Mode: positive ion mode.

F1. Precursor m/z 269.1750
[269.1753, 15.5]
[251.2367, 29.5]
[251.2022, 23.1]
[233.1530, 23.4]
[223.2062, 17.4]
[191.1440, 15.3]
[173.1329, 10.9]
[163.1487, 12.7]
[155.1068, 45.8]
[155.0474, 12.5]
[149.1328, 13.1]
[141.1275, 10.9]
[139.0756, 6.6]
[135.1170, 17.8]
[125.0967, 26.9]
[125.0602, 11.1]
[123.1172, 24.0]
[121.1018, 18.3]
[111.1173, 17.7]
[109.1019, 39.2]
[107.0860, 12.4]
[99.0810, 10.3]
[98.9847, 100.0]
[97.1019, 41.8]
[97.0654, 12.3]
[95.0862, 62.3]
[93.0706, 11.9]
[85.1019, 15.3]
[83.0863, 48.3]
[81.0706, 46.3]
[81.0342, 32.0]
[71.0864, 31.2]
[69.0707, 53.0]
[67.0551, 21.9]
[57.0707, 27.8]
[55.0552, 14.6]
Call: Mass differences fit C6H10O4 to 123.1172. The ion is C15H25O4+. Eluted at 1021 s.

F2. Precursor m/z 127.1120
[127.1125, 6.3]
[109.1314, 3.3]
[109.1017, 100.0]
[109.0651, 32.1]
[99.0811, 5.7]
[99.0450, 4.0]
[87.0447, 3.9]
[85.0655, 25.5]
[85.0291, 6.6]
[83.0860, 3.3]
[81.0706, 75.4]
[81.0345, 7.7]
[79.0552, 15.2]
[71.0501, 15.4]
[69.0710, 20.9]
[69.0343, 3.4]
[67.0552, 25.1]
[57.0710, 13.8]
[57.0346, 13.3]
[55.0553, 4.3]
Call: Mass differences fit H2O to 109.1017, C3H6 to 85.0655, C2H6O to 81.0706, C4H8 to 71.0501. Likely formula C8H14O ([M+H]+, ion C8H15O+). Eluted at 1030 s.

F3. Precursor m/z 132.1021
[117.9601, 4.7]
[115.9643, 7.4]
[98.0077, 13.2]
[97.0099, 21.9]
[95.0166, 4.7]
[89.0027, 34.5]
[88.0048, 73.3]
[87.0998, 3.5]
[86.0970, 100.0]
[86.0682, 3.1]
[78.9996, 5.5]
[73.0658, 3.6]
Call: Mass differences fit CH2O2 to 86.0970. Likely formula C6H13NO2 ([M+H]+, ion C6H14NO2+). Some main peaks are unassigned, so the spectrum may be mixed. Eluted at 1037 s.

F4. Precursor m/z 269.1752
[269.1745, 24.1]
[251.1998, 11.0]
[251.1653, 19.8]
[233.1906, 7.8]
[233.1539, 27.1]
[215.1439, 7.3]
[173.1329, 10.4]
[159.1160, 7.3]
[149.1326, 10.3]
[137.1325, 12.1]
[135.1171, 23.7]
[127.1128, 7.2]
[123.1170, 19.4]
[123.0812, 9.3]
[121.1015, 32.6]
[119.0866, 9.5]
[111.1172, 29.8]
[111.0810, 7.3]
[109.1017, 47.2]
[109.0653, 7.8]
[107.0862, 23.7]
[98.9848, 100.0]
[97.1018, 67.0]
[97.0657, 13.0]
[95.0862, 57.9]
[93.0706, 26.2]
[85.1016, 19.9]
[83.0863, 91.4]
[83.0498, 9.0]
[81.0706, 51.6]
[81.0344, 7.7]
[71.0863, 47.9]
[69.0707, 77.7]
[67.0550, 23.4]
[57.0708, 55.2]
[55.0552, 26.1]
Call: Mass differences fit H2O to 251.1653, 2 H2O to 233.1539, C5H8O4 to 137.1325, C6H10O4 to 123.1170. The ion is C15H25O4+. Eluted at 1043 s.

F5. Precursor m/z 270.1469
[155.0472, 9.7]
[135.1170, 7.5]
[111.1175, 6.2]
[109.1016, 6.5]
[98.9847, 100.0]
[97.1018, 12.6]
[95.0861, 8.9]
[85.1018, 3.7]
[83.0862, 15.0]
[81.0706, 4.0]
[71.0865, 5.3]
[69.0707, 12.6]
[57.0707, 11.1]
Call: Low-mass fragments fit 97.1018 C7H13+, 83.0862 C6H11+, 69.0707 C5H9+. No formula scored well. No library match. Eluted at 1050 s.

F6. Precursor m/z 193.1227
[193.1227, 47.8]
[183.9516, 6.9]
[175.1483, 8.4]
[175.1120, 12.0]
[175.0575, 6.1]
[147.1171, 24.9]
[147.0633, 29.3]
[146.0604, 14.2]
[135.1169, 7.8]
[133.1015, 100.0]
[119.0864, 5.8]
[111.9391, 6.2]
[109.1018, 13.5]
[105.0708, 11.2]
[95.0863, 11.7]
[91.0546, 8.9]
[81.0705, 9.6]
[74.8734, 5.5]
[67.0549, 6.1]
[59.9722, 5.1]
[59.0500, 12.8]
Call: Mass differences fit H2O to 175.1120, CH2O2 to 147.1171, C2H4O2 to 133.1015. Likely formula C12H16O2 ([M+H]+, ion C12H17O2+). Eluted at 1055 s.

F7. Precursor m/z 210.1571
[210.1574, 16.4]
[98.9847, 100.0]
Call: Best ion formula, uncertain: C13H21O2+. What was isolated is the M+1 isotope of that ion. Eluted at 1057 s.

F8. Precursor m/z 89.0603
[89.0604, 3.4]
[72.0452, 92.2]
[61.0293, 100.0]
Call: Mass differences fit C2H4 to 61.0293. Likely formula C4H8O2 ([M+H]+, ion C4H9O2+). A better scan would help confirm this. Eluted at 1058 s.
Possible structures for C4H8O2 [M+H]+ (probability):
  Ethyl acetate, CCOC(C)=O: 30%
  4-Hydroxy-2-butanone, CC(=O)CCO: 4%
  Acetoin, CC(=O)C(C)O: 3%
  other: 63%

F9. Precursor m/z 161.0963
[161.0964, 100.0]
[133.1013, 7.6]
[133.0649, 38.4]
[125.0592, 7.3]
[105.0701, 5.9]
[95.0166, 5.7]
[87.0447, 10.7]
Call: Mass differences fit CO to 133.1013, C2H4 to 133.0649. The ion is C11H13O+. A better scan would help confirm this. Eluted at 1059 s.
Possible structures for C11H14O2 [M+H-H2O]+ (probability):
  Ethyl 3-phenylpropionate, CCOC(=O)CCc1ccccc1: 32%
  other: 68%

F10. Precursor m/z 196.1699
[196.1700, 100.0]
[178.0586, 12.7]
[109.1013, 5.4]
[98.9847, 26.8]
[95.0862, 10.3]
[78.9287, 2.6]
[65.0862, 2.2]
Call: Best ion formula, uncertain: C12H22NO+. Eluted at 1068 s.

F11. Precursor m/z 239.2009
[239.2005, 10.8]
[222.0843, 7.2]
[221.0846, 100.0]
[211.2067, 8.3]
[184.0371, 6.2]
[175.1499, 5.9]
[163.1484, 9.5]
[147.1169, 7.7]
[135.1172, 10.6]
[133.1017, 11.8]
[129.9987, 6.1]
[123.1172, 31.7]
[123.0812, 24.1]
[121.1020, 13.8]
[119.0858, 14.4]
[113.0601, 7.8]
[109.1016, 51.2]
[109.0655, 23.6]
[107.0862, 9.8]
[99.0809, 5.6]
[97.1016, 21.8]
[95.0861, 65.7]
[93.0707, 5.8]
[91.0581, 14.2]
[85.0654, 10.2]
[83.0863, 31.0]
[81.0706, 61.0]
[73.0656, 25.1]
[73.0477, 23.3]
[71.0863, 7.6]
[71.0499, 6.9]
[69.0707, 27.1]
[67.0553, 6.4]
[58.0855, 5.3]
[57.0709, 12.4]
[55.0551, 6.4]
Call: Likely formula C15H26O2 ([M+H]+, ion C15H27O2+). Eluted at 1069 s.

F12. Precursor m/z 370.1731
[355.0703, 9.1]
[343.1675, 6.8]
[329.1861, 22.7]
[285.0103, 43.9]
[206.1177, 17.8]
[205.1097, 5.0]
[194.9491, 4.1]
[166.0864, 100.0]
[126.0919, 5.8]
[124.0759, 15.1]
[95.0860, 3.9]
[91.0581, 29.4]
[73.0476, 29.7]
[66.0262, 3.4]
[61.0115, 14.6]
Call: Likely siloxane background ion. Eluted at 1070 s.

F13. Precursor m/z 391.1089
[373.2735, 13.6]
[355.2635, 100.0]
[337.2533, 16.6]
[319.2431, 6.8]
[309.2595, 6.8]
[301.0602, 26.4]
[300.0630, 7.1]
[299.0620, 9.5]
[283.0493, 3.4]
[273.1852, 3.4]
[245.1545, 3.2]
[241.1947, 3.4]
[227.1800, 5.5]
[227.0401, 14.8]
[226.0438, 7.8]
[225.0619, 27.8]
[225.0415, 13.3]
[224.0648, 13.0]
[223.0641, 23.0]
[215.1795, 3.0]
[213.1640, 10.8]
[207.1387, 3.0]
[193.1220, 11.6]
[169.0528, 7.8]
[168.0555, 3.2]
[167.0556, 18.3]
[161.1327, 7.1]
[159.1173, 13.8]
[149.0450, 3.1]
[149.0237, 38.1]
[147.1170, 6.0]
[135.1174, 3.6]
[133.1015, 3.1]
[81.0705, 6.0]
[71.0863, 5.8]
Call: Low-mass fragments fit 161.1327 C12H17+, 159.1173 C12H15+, 81.0705 C6H9+. No formula scored well. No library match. Eluted at 1083 s.

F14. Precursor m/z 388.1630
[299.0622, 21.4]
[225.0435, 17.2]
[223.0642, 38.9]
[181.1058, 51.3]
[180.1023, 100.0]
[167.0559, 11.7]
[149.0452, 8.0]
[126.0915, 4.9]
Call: Likely siloxane background ion. Eluted at 1084 s.

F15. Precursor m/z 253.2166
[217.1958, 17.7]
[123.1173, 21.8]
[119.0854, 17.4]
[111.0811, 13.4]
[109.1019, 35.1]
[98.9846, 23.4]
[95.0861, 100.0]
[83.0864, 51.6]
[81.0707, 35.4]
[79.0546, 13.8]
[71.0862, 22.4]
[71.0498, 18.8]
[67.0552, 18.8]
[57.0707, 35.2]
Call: Mass differences fit 2 H2O to 217.1958. The ion is C16H29O2+. A better scan would help confirm this. Eluted at 1094 s.

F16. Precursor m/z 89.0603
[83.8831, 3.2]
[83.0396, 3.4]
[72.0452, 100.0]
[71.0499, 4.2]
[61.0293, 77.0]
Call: Mass differences fit C2H4 to 61.0293. Best ion formula, uncertain: C4H9O2+. May be an in-source fragment. Some main peaks are unassigned, so the spectrum may be mixed. Eluted at 1097 s.

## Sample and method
Sample origin: Mus musculus
Acquired on: Q-Exactive
Preparation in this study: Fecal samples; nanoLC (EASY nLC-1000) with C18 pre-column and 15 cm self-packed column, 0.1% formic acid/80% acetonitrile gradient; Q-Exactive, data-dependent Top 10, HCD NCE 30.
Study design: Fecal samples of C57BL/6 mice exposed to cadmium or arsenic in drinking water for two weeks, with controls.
Sample: material: feces; strain: C57BL/6; time: 2 weeks exposure; medium: drinking water; method: nanoLC Q-Exactive positive DDA
Title: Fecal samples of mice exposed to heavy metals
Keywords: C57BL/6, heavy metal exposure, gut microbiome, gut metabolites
